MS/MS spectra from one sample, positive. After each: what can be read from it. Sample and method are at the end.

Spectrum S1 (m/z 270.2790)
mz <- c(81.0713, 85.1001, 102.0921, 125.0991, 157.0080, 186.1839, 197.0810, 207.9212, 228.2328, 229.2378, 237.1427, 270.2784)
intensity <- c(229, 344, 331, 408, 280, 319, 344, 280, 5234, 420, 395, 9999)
ion <- c(NA, "C6H13+ (loss of C11H23NO)", "C5H12NO+ (loss of C12H24)", NA, NA, NA, NA, NA, "C14H30NO+ (loss of C3H6)", NA, NA, "C17H36NO+ (precursor)")
Result: The ion is C17H36NO+. A better scan would help confirm this. Estimated probability 0.93. Elutes at 433 s.
Chance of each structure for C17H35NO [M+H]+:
N-(propan-2-yl)tetradecanamide, CCCCCCCCCCCCCC(=O)NC(C)C, p=16%
12-methyl-N-propan-2-yltridecanamide, CC(C)CCCCCCCCCCC(=O)NC(C)C, p=4%
Capsi-amide, CC(=O)NCCCCCCCCCCCCC(C)C, p=3%
other, p=77%

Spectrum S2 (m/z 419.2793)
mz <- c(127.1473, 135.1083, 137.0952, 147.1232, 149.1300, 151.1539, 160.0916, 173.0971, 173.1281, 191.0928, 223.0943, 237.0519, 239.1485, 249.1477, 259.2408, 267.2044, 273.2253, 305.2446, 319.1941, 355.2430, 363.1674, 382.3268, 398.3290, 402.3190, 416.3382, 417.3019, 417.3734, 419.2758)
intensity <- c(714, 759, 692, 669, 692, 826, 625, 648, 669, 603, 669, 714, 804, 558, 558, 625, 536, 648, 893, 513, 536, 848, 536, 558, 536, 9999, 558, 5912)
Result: Tentative composition C25H39O5+. Elutes at 433 s.

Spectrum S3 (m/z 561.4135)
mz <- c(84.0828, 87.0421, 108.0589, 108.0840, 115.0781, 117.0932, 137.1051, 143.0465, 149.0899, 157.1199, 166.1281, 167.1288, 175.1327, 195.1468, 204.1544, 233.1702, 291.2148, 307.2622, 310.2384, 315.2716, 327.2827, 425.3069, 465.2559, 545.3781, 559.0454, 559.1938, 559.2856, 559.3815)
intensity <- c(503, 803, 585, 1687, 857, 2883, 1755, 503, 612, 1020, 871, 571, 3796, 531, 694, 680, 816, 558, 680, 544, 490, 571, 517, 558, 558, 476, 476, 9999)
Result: Tentative composition C34H57O6+. A better scan would help confirm this. Some main peaks are unassigned, so the spectrum may be mixed. Elutes at 434 s.

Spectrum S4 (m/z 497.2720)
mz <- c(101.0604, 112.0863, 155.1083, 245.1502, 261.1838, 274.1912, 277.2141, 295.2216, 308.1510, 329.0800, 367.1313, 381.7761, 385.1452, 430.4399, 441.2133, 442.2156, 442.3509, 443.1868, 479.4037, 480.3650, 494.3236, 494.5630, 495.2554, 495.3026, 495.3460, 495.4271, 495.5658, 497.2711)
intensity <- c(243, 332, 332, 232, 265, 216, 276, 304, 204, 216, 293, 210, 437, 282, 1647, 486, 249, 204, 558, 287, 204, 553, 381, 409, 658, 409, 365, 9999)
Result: Tentative composition C28H42NaO4S+. A better scan would help confirm this. Elutes at 436 s.

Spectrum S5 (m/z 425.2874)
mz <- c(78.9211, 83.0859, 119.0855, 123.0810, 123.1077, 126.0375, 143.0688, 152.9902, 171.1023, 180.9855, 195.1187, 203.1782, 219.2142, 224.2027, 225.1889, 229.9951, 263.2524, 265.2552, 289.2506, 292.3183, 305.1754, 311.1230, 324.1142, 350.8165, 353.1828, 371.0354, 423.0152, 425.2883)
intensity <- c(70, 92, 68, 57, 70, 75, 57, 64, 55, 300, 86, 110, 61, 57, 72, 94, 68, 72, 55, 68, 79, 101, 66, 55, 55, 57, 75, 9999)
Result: Tentative composition C22H42NaO6+. A better scan would help confirm this. Elutes at 437 s.

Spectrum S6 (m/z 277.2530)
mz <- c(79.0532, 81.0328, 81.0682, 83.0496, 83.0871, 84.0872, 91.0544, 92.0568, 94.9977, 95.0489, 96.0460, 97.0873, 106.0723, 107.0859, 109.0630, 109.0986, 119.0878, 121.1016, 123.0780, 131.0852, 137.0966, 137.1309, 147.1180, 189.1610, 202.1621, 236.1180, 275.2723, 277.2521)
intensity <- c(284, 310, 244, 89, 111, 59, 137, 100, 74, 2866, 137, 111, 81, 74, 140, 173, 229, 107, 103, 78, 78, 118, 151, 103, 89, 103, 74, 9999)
ion <- c("C6H7+ (loss of C13H26O)", "C5H5O+ (loss of C14H28)", NA, NA, NA, NA, "C7H7+ (loss of C12H26O)", NA, NA, "C6H7O+ (loss of C13H26)", NA, NA, NA, NA, NA, NA, NA, NA, NA, NA, NA, NA, NA, NA, NA, NA, NA, "C19H33O+ (precursor)")
Result: Ion C19H33O+, likely [M+H]+ of C19H32O; structure open. A better scan would help confirm this. Estimated probability 0.89. Elutes at 438 s.
Chance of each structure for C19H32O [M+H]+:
3-tridecylphenol, CCCCCCCCCCCCCc1cccc(O)c1, p=25%
2-[(E)-pentadec-1-enyl]furan, CCCCCCCCCCCCCC=Cc1ccco1, p=4%
other, p=71%

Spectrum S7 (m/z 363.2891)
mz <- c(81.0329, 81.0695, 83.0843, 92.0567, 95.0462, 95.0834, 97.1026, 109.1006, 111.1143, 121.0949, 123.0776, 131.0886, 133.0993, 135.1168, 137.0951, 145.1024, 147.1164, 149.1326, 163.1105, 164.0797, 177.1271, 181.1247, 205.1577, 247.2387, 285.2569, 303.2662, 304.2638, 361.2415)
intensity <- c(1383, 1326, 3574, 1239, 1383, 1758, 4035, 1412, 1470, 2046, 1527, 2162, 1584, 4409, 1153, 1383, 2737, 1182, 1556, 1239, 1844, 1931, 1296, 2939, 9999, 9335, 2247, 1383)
ion <- c("C5H5O+", "C6H9+", NA, NA, NA, NA, NA, "C8H13+", NA, NA, NA, NA, NA, "C10H15+", "C9H13O+", NA, "C11H15+", "C11H17+", NA, NA, "C12H17O+ (loss of C11H22O2)", NA, "C14H21O+ (loss of C9H18O2)", NA, "C21H33+ (loss of C2H6O3)", "C21H35O+ (loss of C2H4O2)", NA, NA)
Result: Tentative composition C23H39O3+. Estimated probability 0.88. Elutes at 438 s.

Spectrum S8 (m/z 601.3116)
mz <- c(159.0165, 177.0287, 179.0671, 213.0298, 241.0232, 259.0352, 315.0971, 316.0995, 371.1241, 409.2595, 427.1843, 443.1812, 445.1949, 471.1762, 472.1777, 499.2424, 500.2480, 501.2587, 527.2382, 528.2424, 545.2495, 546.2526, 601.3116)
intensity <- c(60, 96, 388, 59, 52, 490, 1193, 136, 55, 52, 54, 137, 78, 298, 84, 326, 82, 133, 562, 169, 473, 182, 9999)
ion <- c(NA, "C4H11NaO4P+", "C8H12NaO3+", NA, "C8H11NaO5P+", NA, NA, NA, "C15H25NaO7P+", "C23H37O6+ (loss of C5H14NaO4P)", "C19H33NaO7P+ (loss of C9H18O3)", "C19H33NaO8P+ (loss of C9H18O2)", "C19H35NaO8P+ (loss of C9H16O2)", "C20H33NaO9P+ (loss of C8H18O)", NA, NA, NA, NA, "C24H41NaO9P+ (loss of C4H10O)", NA, "C24H43NaO10P+ (loss of C4H8)", NA, "C28H51NaO10P+ (precursor)")
Result: Ion C28H51NaO10P+, likely [M+Na]+ of C28H51O10P; structure open. Estimated probability 0.84. Elutes at 439 s.

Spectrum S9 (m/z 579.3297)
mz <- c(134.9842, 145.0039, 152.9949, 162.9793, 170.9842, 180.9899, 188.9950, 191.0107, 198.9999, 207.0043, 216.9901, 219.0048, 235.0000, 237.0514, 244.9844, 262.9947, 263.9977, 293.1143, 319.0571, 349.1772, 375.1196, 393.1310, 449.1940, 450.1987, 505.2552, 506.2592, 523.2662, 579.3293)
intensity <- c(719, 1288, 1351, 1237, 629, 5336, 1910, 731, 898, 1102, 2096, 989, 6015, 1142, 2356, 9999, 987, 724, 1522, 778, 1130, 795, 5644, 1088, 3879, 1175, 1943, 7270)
ion <- c("C3H4O4P+", "C5H6O3P+", "C3H6O5P+", "C4H4O5P+", "C6H4O4P+", "C4H6O6P+", "C6H6O5P+", "C6H8O5P+", "C4H8O7P+", "C6H8O6P+", "C7H6O6P+", "C7H8O6P+", "C7H8O7P+", "C8H14O6P+", "C8H6O7P+", "C8H8O8P+", NA, "C12H22O6P+", NA, "C16H30O6P+", NA, "C16H26O9P+ (loss of C12H26O)", "C20H34O9P+ (loss of C8H18O)", NA, "C24H42O9P+ (loss of C4H10O)", NA, "C24H44O10P+ (loss of C4H8)", "C28H52O10P+ (precursor)")
Result: Tentative composition C28H52O10P+. Estimated probability 0.67. Elutes at 439 s.

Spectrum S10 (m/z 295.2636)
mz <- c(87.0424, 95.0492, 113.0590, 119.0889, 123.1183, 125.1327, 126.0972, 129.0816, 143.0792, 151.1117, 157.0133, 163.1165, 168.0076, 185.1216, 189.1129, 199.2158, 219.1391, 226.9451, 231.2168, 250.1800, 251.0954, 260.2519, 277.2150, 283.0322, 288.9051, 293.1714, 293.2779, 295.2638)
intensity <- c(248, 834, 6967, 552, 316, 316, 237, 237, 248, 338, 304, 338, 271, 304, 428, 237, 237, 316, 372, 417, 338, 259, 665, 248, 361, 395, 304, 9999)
ion <- c(NA, "C6H7O+", "C6H9O2+ (loss of C13H26)", NA, NA, "C9H17+ (loss of C10H18O2)", NA, NA, NA, "C10H15O+ (loss of C9H20O)", NA, NA, NA, NA, NA, NA, NA, NA, NA, NA, NA, NA, NA, NA, NA, NA, NA, "C19H35O2+ (precursor)")
Result: Ion C19H35O2+, likely [M+H]+ of C19H34O2; structure open. Estimated probability 0.74. Elutes at 442 s.
Chance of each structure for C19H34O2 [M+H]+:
2-methylpropyl (2E,4E)-3,7,11-trimethyldodeca-2,4-dienoate, CC(C=CCC(C)CCCC(C)C)=CC(=O)OCC(C)C, p=8%
propan-2-yl 3,7,10,11-tetramethyldodeca-2,4-dienoate, CC(C=CCC(C)CCC(C)C(C)C)=CC(=O)OC(C)C, p=7%
tridecyl (E)-3-cyclopropylprop-2-enoate, CCCCCCCCCCCCCOC(=O)C=CC1CC1, p=6%
butan-2-yl (2E,4E)-3,7,11-trimethyldodeca-2,4-dienoate, CCC(C)OC(=O)C=C(C)C=CCC(C)CCCC(C)C, p=5%
tridecyl (2E,4E)-hexa-2,4-dienoate, CC=CC=CC(=O)OCCCCCCCCCCCCC, p=5%
other, p=69%

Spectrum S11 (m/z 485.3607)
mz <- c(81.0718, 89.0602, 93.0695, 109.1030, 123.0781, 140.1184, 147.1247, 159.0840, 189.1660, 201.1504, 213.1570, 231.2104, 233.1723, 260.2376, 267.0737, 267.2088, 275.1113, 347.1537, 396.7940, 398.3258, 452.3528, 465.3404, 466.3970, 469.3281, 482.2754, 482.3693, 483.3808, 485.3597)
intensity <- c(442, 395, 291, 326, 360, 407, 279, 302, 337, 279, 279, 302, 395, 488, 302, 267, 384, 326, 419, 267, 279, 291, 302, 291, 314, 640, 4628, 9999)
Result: Tentative composition C31H49O4+. A better scan would help confirm this. Elutes at 443 s.

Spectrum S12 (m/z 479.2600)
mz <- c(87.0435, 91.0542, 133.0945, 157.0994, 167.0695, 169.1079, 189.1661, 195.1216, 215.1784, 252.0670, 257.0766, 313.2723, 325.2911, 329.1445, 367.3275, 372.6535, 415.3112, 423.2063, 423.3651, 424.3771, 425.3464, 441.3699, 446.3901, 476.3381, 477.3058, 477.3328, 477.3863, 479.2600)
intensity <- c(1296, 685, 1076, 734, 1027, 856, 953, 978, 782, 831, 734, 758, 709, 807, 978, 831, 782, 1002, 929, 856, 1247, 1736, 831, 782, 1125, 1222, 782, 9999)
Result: Tentative composition C24H40NaO8+. A better scan would help confirm this. Elutes at 443 s.

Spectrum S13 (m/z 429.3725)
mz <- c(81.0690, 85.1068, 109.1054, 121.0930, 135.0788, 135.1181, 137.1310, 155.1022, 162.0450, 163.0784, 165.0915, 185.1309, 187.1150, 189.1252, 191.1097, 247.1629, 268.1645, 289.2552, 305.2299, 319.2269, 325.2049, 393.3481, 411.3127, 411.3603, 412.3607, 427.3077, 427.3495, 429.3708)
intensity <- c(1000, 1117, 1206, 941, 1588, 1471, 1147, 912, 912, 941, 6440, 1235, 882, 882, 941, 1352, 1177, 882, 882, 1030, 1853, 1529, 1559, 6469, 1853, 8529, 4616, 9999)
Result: Tentative composition C29H49O2+. Elutes at 444 s.

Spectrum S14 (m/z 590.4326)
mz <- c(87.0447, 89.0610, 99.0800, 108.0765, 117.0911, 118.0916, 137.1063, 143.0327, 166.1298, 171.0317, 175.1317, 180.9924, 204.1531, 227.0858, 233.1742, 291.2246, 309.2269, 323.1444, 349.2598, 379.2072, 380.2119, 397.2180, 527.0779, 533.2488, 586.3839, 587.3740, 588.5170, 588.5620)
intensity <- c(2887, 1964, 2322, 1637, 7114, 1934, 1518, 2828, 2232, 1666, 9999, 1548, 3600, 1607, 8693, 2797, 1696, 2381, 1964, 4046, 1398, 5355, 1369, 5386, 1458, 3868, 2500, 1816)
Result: Low-mass fragments fit 137.1063 C8H13N2+, 117.0911 C6H13O2+, 87.0447 C4H7O2+. Elutes at 445 s.

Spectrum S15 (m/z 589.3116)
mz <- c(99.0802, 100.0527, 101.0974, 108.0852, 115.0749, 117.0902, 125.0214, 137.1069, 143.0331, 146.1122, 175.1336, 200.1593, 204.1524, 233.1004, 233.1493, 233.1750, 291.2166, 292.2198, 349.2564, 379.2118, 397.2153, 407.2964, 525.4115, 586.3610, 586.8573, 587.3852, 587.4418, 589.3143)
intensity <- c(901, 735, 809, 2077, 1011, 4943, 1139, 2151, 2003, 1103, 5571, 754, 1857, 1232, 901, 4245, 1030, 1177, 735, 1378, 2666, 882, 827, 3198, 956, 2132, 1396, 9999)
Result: Low-mass fragments fit 137.1069 C8H13N2+. Elutes at 446 s.

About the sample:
Organism or sample type: Homo sapiens
Instrument: maXis
Study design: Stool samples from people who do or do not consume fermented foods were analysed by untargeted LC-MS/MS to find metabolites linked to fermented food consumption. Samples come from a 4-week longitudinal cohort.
Material: feces
Study: Danone fermentation study
Tags: fecal, fermentation, fermented foods
